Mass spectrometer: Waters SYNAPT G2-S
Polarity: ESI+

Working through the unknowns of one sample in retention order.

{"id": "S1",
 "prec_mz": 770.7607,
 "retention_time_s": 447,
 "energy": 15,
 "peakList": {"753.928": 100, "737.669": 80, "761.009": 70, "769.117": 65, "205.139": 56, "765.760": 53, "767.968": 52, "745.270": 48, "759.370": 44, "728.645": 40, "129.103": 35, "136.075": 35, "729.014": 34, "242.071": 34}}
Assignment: Formula: undetermined. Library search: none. The spectrum may be mixed.

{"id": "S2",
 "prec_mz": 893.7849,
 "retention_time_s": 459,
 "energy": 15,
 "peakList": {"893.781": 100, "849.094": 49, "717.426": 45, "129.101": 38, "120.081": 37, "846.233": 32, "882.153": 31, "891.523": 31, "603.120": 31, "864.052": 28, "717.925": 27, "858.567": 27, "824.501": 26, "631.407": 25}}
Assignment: Likely multiply charged ion. Another ion of the same compound would help confirm this. Estimated probability 0.90. The spectrum may be mixed.

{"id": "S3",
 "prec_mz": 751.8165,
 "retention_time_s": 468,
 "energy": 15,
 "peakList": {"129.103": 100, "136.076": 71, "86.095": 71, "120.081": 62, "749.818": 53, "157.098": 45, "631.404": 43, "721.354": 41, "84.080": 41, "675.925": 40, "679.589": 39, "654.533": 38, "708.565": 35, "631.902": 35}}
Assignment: Formula: undetermined. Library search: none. The spectrum may be mixed.

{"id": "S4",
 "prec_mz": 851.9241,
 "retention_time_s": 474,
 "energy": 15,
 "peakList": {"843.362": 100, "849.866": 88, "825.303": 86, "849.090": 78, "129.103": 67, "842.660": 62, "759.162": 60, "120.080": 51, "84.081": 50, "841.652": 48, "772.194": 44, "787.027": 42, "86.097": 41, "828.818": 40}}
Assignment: Formula: undetermined. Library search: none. The spectrum may be mixed.

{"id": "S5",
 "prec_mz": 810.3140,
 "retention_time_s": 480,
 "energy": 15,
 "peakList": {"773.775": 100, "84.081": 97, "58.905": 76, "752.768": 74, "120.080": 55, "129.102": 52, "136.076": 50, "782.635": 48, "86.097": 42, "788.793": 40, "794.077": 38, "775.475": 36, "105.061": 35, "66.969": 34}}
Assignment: Formula: undetermined. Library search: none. The spectrum may be mixed.

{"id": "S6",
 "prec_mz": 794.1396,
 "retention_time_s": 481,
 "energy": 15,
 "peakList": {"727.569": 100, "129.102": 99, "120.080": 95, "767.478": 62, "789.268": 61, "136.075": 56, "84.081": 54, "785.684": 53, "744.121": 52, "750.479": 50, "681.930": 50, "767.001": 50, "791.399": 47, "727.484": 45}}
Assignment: Formula: undetermined. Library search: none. The spectrum may be mixed.

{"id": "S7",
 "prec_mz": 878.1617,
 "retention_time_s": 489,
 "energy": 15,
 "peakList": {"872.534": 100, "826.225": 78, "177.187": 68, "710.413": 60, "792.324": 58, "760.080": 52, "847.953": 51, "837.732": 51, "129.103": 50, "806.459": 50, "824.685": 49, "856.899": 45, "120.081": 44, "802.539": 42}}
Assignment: Formula: undetermined. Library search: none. The spectrum may be mixed.

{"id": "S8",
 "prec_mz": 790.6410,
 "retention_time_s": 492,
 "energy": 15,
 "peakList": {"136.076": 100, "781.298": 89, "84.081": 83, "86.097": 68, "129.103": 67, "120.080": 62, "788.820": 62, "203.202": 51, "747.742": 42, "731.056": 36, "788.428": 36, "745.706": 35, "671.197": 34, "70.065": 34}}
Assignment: Formula: undetermined. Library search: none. The spectrum may be mixed.

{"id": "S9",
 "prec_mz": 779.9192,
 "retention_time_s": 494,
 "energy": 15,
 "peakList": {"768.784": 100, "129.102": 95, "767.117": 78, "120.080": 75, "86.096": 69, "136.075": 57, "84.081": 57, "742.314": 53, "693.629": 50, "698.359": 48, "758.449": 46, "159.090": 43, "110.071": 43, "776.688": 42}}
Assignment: Formula: undetermined. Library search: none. The spectrum may be mixed.

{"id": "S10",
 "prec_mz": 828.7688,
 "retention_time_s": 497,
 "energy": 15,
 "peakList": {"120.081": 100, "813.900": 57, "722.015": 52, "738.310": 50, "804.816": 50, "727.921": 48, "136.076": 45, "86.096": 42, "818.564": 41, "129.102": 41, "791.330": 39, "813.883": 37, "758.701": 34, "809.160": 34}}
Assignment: Formula: undetermined. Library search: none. The spectrum may be mixed.

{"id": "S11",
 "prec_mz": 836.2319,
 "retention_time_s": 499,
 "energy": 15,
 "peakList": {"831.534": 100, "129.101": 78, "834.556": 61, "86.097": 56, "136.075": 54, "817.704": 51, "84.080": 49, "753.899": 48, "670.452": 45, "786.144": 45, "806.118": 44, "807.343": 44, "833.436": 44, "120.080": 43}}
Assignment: Formula: undetermined. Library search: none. The spectrum may be mixed.

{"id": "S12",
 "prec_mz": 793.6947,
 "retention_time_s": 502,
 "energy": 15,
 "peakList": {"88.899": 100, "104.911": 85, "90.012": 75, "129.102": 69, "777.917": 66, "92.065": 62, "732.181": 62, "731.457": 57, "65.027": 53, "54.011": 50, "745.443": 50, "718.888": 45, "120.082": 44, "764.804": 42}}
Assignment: Formula: undetermined. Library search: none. The spectrum may be mixed.

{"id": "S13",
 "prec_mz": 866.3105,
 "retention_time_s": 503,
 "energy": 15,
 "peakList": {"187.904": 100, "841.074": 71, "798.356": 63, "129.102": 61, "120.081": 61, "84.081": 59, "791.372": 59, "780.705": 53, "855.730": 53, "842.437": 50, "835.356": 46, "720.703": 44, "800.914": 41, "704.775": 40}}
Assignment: Formula: undetermined. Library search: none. The spectrum may be mixed.

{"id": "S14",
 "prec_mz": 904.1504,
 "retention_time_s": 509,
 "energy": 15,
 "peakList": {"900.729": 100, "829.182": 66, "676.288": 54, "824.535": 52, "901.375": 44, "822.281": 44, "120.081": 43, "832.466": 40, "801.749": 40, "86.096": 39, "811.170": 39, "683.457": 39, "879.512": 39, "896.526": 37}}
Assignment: Formula: undetermined. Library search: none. The spectrum may be mixed.

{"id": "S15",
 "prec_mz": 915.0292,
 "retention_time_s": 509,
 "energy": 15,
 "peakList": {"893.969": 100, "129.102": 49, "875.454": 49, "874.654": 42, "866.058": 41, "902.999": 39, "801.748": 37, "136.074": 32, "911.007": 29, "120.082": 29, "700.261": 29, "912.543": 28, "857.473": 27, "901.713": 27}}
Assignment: Formula: undetermined. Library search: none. The spectrum may be mixed.

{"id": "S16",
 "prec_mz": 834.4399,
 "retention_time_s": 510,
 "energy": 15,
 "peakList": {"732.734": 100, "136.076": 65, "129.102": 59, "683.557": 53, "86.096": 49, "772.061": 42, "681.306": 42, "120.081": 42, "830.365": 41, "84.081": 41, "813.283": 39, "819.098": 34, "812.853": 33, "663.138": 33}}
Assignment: Formula: undetermined. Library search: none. The spectrum may be mixed.

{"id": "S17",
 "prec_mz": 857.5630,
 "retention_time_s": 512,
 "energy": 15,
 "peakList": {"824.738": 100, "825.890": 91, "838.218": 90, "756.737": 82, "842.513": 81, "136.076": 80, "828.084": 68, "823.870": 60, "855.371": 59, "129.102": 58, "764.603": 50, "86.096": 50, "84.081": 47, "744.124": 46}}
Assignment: Formula: undetermined. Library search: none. The spectrum may be mixed.

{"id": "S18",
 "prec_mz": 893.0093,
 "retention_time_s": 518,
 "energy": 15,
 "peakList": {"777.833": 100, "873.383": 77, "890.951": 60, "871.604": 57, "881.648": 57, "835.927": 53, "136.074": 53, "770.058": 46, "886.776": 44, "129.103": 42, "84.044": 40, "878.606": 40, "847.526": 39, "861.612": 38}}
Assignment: Formula: undetermined. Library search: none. The spectrum may be mixed.

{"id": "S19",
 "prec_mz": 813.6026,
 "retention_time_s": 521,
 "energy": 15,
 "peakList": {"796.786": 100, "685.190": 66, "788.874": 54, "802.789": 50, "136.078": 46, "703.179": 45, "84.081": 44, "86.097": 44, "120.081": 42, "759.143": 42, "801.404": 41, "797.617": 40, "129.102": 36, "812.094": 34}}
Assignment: Formula: undetermined. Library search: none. The spectrum may be mixed.

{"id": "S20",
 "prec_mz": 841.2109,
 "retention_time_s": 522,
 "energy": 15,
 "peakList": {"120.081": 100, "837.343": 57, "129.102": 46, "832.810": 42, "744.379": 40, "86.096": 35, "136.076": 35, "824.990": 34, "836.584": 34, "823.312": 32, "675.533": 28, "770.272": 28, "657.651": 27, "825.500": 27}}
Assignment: Formula: undetermined. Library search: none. The spectrum may be mixed.

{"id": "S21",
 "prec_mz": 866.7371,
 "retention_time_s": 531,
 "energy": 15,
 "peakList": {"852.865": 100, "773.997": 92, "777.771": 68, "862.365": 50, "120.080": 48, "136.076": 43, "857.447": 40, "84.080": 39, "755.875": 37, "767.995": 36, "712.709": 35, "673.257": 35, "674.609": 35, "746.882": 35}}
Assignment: Formula: undetermined. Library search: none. The spectrum may be mixed.

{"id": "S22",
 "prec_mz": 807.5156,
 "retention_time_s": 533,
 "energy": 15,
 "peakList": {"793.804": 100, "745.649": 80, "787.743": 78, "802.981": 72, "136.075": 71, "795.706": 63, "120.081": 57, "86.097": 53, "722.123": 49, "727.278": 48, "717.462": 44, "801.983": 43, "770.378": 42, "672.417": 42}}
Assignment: Formula: undetermined. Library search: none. The spectrum may be mixed.

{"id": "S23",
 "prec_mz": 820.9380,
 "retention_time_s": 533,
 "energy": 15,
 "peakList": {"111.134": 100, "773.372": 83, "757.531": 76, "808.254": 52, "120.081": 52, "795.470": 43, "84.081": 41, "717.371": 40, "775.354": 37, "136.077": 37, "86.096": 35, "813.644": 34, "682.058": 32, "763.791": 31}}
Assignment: Formula: undetermined. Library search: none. The spectrum may be mixed.

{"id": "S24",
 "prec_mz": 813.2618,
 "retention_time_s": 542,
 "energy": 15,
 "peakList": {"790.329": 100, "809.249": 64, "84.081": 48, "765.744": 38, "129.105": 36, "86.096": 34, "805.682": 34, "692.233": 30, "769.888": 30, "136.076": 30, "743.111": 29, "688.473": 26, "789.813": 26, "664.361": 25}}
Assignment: Formula: undetermined. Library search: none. The spectrum may be mixed.

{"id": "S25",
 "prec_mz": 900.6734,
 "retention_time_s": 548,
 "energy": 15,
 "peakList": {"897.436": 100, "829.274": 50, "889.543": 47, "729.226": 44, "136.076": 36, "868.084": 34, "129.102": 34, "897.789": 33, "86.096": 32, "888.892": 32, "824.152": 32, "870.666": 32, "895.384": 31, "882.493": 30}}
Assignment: Neutral losses: CH2O to 870.666. Formula: undetermined. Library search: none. The spectrum may be mixed.

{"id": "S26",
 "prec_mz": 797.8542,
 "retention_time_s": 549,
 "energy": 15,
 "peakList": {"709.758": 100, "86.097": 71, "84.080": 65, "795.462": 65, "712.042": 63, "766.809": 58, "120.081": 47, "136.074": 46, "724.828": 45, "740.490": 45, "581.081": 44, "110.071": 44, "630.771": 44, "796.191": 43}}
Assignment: Neutral losses: CH5N to 766.809. Formula: undetermined. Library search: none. The spectrum may be mixed.

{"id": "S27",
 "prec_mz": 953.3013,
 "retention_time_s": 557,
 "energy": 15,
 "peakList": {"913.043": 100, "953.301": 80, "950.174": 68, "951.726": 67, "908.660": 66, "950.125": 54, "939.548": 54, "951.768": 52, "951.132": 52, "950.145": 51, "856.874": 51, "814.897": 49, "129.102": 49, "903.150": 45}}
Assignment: Likely multiply charged ion. Another ion of the same compound would help confirm this. Estimated probability 0.90. The spectrum may be mixed.

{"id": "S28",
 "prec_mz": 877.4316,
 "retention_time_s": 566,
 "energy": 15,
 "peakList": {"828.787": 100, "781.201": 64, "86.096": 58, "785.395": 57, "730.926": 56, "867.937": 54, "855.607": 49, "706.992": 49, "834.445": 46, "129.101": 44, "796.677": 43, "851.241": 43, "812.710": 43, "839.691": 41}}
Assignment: Formula: undetermined. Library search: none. The spectrum may be mixed.

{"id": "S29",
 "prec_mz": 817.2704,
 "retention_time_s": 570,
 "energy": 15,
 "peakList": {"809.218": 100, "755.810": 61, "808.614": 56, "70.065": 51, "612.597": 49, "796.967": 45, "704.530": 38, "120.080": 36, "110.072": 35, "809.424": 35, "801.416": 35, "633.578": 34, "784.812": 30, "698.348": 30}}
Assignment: Formula: undetermined. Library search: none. The spectrum may be mixed.
